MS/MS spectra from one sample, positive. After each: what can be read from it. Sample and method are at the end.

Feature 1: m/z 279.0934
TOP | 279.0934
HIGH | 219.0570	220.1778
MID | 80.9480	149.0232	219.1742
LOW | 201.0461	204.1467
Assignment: The ion is C18H16OP+. This scan alone may not settle the call. Retention 8.0 min.

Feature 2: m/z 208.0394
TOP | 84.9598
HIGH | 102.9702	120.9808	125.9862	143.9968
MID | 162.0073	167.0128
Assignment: Probably not a sample metabolite as such: calcium adduct ion, CaC7H10N3O2+. Retention 8.0 min.

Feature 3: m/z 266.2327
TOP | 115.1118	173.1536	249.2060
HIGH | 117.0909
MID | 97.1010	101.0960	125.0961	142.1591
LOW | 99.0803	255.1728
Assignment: Likely Tri(propylene glycol) butyl ether, CCCCOCC(C)OCC(C)OCC(C)O (C13H28O4, [M+NH4]+). Retention 8.0 min.
Peaks:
  97.1010: C7H13+
  101.0960: C6H13O+
  115.1118: C7H15O+ (piece *C(C)COCCCC)
  117.0909: C6H13O2+ (piece *CC(C)OCC(C)O)
  125.0961: C8H13O+
  173.1536: C10H21O2+ (piece *C(C)COC(C)COCCCC)
  249.2060: C13H29O4+ (NH3 lost)
Structure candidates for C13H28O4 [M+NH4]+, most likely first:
  71% Tri(propylene glycol) butyl ether, CCCCOCC(C)OCC(C)OCC(C)O
  8% 3-[3-(3-butoxypropoxy)propoxy]propan-1-ol, CCCCOCCCOCCCOCCCO
  21% not listed

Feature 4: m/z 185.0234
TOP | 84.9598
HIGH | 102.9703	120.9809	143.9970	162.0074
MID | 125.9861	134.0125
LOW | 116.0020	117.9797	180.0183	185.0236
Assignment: Probably not a sample metabolite as such: calcium adduct ion, CaC5H9N2O3+. Retention 8.1 min.

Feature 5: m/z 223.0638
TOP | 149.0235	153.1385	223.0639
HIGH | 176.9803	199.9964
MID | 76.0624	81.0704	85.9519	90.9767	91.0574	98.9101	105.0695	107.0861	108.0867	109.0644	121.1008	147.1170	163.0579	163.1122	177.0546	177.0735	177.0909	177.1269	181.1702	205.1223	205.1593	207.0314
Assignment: Ion formula probably C9H19S3+. This scan alone may not settle the call. Retention 8.2 min.

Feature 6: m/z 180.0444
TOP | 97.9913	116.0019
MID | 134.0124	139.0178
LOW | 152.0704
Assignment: Probably not a sample metabolite as such: calcium adduct ion, CaC6H10N3O+. Retention 8.2 min.

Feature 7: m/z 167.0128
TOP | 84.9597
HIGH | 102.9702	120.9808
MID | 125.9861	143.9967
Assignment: Reads as inorganic or metal-containing ion. Retention 8.4 min.

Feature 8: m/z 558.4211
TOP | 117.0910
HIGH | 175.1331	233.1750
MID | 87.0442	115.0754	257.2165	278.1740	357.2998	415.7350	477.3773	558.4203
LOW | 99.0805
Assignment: Tentatively PPG (9), CC(O)COC(C)COC(C)COC(C)COC(C)COC(C)COC(C)COC(C)COC(C)CO (C27H56O10, [M+NH4]+). Class: Organooxygen compounds. Retention 8.4 min.
Peaks:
  87.0442: C4H7O2+
  115.0754: C6H11O2+
  117.0910: C6H13O2+
  175.1331: C9H19O3+
  233.1750: C12H25O4+
  477.3773: C26H53O7+ (CH7NO3 lost)
  558.4203: C27H60NO10+ (precursor)
Structure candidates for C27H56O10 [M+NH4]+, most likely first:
  65% PPG (9), CC(O)COC(C)COC(C)COC(C)COC(C)COC(C)COC(C)COC(C)COC(C)CO
  35% not listed

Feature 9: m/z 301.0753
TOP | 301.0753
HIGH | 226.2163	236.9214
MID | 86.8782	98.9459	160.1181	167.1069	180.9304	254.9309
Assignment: Ion formula probably C14H13N4O2S+. This scan alone may not settle the call. Retention 8.4 min.

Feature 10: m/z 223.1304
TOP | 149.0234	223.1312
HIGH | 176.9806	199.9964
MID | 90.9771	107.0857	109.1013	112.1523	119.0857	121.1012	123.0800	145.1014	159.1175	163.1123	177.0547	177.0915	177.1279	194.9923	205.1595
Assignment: Ion formula probably C11H20NaO3+. This scan alone may not settle the call. Retention 8.5 min.

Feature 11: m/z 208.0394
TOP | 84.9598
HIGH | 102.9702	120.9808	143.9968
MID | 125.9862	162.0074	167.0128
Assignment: Probably not a sample metabolite as such: calcium adduct ion, CaC7H10N3O2+. Retention 8.7 min.

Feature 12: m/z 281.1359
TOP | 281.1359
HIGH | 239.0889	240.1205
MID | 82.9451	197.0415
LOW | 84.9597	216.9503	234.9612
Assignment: Ion formula probably C13H22NaO5+. This scan alone may not settle the call. Retention 8.8 min.
Peaks:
  197.0415: C7H10NaO5+ (C6H12 lost)
  239.0889: C10H16NaO5+ (C3H6 lost)
  281.1359: C13H22NaO5+ (precursor)

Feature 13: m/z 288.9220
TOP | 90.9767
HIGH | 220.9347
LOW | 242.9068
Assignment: Reads as inorganic or metal-containing ion. This scan alone may not settle the call. Retention 8.8 min.

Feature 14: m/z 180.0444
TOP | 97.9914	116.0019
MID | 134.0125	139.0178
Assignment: Probably not a sample metabolite as such: calcium adduct ion, CaC6H10N3O+. Retention 8.9 min.

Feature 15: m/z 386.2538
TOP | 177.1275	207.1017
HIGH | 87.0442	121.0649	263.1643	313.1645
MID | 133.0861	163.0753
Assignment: Likely Cc1cc(CCC(=O)OCCOCCOCCO)cc(C(C)(C)C)c1O (C20H32O6, [M+NH4]+). Retention 8.9 min.
Peaks:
  87.0442: C4H7O2+
  121.0649: C8H9O+
  133.0861: C6H13O3+ (piece *CCOCCOCCO)
  163.0753: C10H11O2+
  177.1275: C12H17O+ (piece *Cc1cc(C)c(O)c(C(C)(C)C)c1)
  207.1017: C12H15O3+
  313.1645: C16H25O6+ (piece *c1cc(CCC(=O)OCCOCCOCCO)cc(C)c1O)
Structure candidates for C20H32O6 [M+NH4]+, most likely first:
  80% Cc1cc(CCC(=O)OCCOCCOCCO)cc(C(C)(C)C)c1O
  20% not listed

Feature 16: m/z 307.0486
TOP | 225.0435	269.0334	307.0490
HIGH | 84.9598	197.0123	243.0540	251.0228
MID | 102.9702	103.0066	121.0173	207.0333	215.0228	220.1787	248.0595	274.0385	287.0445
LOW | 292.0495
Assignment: Reads as metal adduct ion. Retention 8.9 min.

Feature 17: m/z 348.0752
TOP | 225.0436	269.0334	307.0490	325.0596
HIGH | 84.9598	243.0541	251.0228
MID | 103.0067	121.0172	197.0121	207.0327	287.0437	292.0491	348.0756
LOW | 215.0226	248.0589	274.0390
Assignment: Reads as metal adduct ion. Retention 8.9 min.

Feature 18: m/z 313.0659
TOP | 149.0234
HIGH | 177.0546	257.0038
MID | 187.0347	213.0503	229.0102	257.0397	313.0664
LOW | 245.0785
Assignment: Tentative formulas, best first: C12H13N2O8+ (score 0.18, explains 77%). Neutral losses: C4H8 to 257.0038. Retention 9.0 min.

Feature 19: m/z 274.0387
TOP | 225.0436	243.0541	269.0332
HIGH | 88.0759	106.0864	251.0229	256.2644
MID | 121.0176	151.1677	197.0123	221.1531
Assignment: Low-mass fragments fit 88.0759 C4H10NO+. Retention 9.0 min.

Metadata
Source given for the study: environmental samples
Acquired on: Q Exactive
Study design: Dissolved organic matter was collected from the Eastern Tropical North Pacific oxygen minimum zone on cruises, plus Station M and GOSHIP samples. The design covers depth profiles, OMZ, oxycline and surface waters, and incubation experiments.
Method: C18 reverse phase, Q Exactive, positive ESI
Extract: solid phase extraction (PPL), methanol
Material: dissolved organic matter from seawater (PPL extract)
Project: Lab ETNP 2017 and 2018
Tags: DOM, marine metabolomes
